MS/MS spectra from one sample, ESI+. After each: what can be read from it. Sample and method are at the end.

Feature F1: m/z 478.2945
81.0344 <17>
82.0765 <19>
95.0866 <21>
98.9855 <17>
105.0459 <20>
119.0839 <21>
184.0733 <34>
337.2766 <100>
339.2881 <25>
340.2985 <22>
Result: Best ion formula, uncertain: C23H45NO7P+. Class: Glycerophospholipids. Confidence 0.59. Eluted at 2.9 min.
Annotated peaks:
- 339.2881 C21H39O3+
- 337.2766 C21H37O3+
- 184.0733 C5H15NO4P+
- 98.9855 H4O4P+
- 95.0866 C7H11+
- 81.0344 C5H5O+

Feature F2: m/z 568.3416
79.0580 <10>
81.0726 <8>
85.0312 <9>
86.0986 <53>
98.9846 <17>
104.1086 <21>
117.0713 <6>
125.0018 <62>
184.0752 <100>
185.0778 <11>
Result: Tentatively the lipid LPC 22:6 (C30H50NO7P, [M+H]+). Confidence 0.53. Eluted at 2.9 min.
Annotated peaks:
- 184.0752 C12H10NO+
- 117.0713 C9H9+
- 98.9846 H4O4P+

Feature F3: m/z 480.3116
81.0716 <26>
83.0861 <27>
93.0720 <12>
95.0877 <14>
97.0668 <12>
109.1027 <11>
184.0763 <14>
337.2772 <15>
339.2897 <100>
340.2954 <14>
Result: Best ion formula, uncertain: C23H47NO7P+. Confidence 0.62. Eluted at 3.0 min.
Annotated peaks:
- 339.2897 C21H39O3+
- 184.0763 C12H10NO+
- 109.1027 C8H13+
- 83.0861 C6H11+

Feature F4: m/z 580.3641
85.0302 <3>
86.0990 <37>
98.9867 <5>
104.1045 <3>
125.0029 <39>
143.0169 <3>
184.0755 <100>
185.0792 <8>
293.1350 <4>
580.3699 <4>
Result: Ion C28H55NO9P+, likely [M+H]+ of C28H54NO9P; structure open. Class: Glycerophospholipids. A better scan would help confirm this. Confidence 0.80. Eluted at 3.0 min.
Annotated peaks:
- 184.0755 C12H10NO+

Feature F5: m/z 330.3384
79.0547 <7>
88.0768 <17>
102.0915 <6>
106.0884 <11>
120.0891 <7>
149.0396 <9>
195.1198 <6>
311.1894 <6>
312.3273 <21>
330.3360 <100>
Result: Best ion formula, uncertain: C20H44NO2+. Eluted at 3.0 min.

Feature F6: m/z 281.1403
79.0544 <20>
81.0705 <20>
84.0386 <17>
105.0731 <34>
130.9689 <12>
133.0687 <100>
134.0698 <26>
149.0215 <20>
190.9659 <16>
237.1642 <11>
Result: Best ion formula, uncertain: C15H21O5+. A better scan would help confirm this. Some main peaks are unassigned, so the spectrum may be mixed. Eluted at 3.0 min.

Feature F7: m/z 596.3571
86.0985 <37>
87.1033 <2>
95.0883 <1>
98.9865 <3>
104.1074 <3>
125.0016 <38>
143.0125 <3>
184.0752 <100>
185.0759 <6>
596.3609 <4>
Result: Likely the lipid PC 20:1;O2 (C28H54NO10P, [M+H]+). Confidence 0.78. Eluted at 3.0 min.
Annotated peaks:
- 596.3609 C28H55NO10P+ precursor
- 184.0752 C12H10NO+

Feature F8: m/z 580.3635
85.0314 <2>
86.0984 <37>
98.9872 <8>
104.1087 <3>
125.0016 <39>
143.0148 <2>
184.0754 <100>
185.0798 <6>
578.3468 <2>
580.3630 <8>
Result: Ion C28H55NO9P+, likely [M+H]+ of C28H54NO9P; structure open. Confidence 0.93. Eluted at 3.0 min.
Annotated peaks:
- 580.3630 C28H55NO9P+ precursor
- 184.0754 C12H10NO+

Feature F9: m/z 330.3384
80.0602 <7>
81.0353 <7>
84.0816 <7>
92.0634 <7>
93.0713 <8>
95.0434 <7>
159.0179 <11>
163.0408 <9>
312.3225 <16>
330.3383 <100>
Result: Best ion formula, uncertain: C20H44NO2+. A better scan would help confirm this. Eluted at 3.0 min.

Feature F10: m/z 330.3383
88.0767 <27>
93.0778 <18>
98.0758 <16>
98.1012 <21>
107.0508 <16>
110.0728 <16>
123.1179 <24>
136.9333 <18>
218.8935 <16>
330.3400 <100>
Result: Best ion formula, uncertain: C20H44NO2+. A better scan would help confirm this. Some main peaks are unassigned, so the spectrum may be mixed. Eluted at 3.1 min.

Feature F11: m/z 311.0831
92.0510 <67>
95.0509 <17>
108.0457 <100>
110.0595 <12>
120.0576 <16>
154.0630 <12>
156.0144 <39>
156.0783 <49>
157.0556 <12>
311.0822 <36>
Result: Likely Sulfadimethoxine, COc1cc(NS(=O)(=O)c2ccc(N)cc2)nc(OC)n1 or a close isomer (C12H14N4O4S, [M+H]+). Confidence 0.89. Eluted at 3.1 min.
Possible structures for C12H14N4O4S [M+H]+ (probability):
- Sulfadimethoxine, COc1cc(NS(=O)(=O)c2ccc(N)cc2)nc(OC)n1 (0.35)
- Sulfadoxine, COc1ncnc(NS(=O)(=O)c2ccc(N)cc2)c1OC (0.28)
- sulphamoprine, COc1cc(OC)nc(NS(=O)(=O)c2ccc(N)cc2)n1 (0.05)
- other (0.32)
Annotated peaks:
- 311.0822 C12H15N4O4S+ precursor
- 110.0595 C6H8NO+
- 108.0457 C6H6NO+

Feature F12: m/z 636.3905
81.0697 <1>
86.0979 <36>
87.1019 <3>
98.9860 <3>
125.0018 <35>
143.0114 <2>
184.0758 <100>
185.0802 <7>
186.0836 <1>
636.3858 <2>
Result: Best ion formula, uncertain: C31H59NO10P+. Eluted at 3.1 min.
Annotated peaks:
- 636.3858 C31H59NO10P+ precursor
- 184.0758 C12H10NO+

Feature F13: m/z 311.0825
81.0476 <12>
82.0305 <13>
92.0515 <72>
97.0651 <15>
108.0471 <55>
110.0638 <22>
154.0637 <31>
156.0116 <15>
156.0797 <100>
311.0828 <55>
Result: Likely Sulfadimethoxine, COc1cc(NS(=O)(=O)c2ccc(N)cc2)nc(OC)n1 (C12H14N4O4S, [M+H]+). Confidence 0.77. Eluted at 3.1 min.
Possible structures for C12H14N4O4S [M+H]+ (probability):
- Sulfadimethoxine, COc1cc(NS(=O)(=O)c2ccc(N)cc2)nc(OC)n1 (0.77)
- sulphamoprine, COc1cc(OC)nc(NS(=O)(=O)c2ccc(N)cc2)n1 (0.15)
- other (0.08)
Annotated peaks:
- 311.0828 C12H15N4O4S+ precursor
- 156.0797 C11H10N+
- 156.0116 C6H6NO2S+ (piece *S(=O)(=O)c1ccc(N)cc1)
- 108.0471 C3H10NOS+
- 97.0651 C6H9O+

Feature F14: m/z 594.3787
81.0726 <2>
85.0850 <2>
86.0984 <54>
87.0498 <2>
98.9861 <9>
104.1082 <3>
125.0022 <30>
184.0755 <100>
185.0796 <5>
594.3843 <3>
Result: Likely the lipid PC 21:1;O (C29H57NO9P, [M]+). Confidence 0.83. Eluted at 3.1 min.
Annotated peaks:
- 594.3843 C29H57NO9P+ precursor
- 184.0755 C12H10NO+

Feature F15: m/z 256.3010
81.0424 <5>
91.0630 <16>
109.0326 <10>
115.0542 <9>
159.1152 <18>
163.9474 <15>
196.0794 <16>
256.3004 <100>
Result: Best ion formula, uncertain: C17H38N+. A better scan would help confirm this. Eluted at 3.1 min.

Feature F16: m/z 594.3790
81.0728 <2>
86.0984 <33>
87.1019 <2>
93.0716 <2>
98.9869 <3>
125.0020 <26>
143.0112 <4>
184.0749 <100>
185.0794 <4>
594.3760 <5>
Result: Likely the lipid PC 21:1;O (C29H57NO9P, [M]+). Confidence 0.83. Eluted at 3.2 min.

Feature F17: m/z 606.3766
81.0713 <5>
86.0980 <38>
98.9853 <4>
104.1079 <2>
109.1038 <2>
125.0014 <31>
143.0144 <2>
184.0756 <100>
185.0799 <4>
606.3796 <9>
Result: Tentatively the lipid PC 22:2;O (C30H56NO9P, [M+H]+). Confidence 0.55. Eluted at 3.2 min.
Annotated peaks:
- 184.0756 C12H10NO+
- 98.9853 H4O4P+
- 81.0713 C6H9+

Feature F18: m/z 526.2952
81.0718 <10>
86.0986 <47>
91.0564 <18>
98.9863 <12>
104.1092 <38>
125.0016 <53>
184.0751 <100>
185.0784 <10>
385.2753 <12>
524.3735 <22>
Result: Best ion formula, uncertain: C27H45NO7P+. Confidence 0.52. Eluted at 3.2 min.
Annotated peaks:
- 385.2753 C25H37O3+

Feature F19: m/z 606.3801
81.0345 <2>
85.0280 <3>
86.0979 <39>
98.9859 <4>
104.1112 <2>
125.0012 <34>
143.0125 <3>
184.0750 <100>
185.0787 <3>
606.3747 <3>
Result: Tentatively the lipid PC 22:2;O (C30H56NO9P, [M+H]+). Confidence 0.55. Eluted at 3.2 min.

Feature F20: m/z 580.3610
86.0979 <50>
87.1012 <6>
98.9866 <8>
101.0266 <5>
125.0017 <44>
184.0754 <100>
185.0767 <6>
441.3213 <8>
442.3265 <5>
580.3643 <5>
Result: Ion C28H55NO9P+, likely [M+H]+ of C28H54NO9P; structure open. Confidence 0.89. Eluted at 3.3 min.
Annotated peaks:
- 580.3643 C28H55NO9P+ precursor
- 442.3265 C21H49NO6P+
- 441.3213 C25H45O6+
- 184.0754 C12H10NO+
- 86.0979 C5H12N+

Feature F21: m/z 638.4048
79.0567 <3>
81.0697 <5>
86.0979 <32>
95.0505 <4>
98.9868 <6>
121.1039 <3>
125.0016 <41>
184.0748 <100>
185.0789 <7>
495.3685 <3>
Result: Tentatively the lipid PC 23:1;O2 (C31H60NO10P, [M+H]+). Confidence 0.61. Eluted at 3.3 min.
Annotated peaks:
- 95.0505 C6H7O+
- 81.0697 C6H9+

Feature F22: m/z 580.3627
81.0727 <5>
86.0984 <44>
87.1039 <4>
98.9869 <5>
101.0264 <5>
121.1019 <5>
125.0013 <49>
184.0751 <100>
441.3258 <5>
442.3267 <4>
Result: Ion C28H55NO9P+, likely [M+H]+ of C28H54NO9P; structure open. Class: Glycerophospholipids. Confidence 0.89. Eluted at 3.3 min.
Annotated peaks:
- 442.3267 C21H49NO6P+
- 184.0751 C12H10NO+
- 121.1019 C9H13+

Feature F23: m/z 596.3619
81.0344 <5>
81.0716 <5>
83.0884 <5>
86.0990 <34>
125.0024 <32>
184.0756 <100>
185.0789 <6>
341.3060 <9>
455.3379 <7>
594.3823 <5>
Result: Best ion formula, uncertain: C28H55NO10P+. Confidence 0.87. Eluted at 3.3 min.
Annotated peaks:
- 455.3379 C26H47O6+
- 341.3060 C21H41O3+
- 184.0756 C12H10NO+
- 81.0344 C5H5O+

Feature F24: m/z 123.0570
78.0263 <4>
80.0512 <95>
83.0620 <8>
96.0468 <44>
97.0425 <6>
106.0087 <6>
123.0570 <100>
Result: Mass differences fit HCN to 96.0468, HNCO to 80.0512. Eluted at 3.3 min.

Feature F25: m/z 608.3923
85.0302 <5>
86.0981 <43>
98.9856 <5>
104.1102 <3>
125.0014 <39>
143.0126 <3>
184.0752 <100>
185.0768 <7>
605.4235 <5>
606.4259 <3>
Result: Tentatively the lipid PC 22:1;O (C30H58NO9P, [M+H]+). Confidence 0.64. Eluted at 3.3 min.
Annotated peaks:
- 184.0752 C12H10NO+
- 98.9856 H4O4P+

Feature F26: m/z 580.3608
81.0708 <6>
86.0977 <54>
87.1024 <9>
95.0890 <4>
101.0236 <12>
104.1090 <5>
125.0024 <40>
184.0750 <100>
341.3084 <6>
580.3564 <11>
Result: Ion C28H55NO9P+, likely [M+H]+ of C28H54NO9P; structure open. Confidence 0.89. Eluted at 3.3 min.
Annotated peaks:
- 580.3564 C28H55NO9P+ precursor
- 101.0236 C4H5O3+
- 86.0977 C5H12N+
- 81.0708 C6H9+

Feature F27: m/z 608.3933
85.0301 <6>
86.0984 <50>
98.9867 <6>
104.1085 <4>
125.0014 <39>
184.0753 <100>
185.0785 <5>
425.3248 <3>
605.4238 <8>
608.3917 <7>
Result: Tentatively the lipid PC 22:1;O (C30H58NO9P, [M+H]+). Confidence 0.64. Eluted at 3.3 min.
Annotated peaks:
- 184.0753 C12H10NO+
- 104.1085 C5H14NO+

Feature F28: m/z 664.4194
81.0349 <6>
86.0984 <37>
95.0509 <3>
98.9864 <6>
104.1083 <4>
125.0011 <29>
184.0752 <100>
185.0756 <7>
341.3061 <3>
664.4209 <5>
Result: Best ion formula, uncertain: C33H63NO10P+. Eluted at 3.4 min.
Annotated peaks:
- 664.4209 C33H63NO10P+ precursor
- 184.0752 C12H10NO+
- 104.1083 C5H14NO+
- 81.0349 C5H5O+

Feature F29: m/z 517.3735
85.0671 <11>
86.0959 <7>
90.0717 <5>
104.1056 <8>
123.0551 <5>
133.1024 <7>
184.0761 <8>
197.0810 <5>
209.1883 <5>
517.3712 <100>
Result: Small ions: 133.1024 C10H13+, 86.0959 C5H12N+. Eluted at 3.4 min.

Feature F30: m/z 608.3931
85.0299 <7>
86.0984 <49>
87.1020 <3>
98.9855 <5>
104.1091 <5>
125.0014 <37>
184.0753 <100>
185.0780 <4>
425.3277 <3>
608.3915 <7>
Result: Tentatively the lipid PC 22:1;O (C30H58NO9P, [M+H]+). Confidence 0.64. Eluted at 3.4 min.
Annotated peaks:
- 608.3915 C30H59NO9P+ precursor
- 184.0753 C12H10NO+
- 98.9855 H4O4P+

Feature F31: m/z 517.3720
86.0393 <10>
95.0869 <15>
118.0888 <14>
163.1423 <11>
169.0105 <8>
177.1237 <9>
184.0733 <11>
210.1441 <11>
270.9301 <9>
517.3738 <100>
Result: Small ions: 95.0869 C7H11+. Eluted at 3.4 min.

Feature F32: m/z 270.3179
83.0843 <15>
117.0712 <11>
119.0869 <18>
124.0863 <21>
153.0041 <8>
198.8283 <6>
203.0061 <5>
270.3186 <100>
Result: Not annotated. Eluted at 3.4 min.

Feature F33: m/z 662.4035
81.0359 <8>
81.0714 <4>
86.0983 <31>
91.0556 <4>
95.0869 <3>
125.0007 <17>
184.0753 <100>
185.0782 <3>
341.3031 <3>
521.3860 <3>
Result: Best ion formula, uncertain: C33H61NO10P+. Eluted at 3.5 min.
Annotated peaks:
- 184.0753 C12H10NO+

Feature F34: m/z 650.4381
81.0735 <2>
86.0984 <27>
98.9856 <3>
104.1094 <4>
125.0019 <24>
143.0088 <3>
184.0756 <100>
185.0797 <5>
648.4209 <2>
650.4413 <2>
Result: Tentatively the lipid PC 25:1;O (C33H65NO9P, [M]+). Confidence 0.70. Eluted at 3.5 min.
Annotated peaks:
- 650.4413 C33H65NO9P+ precursor
- 184.0756 C12H10NO+

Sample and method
Acquired on: maXis
Run type: blank
Study: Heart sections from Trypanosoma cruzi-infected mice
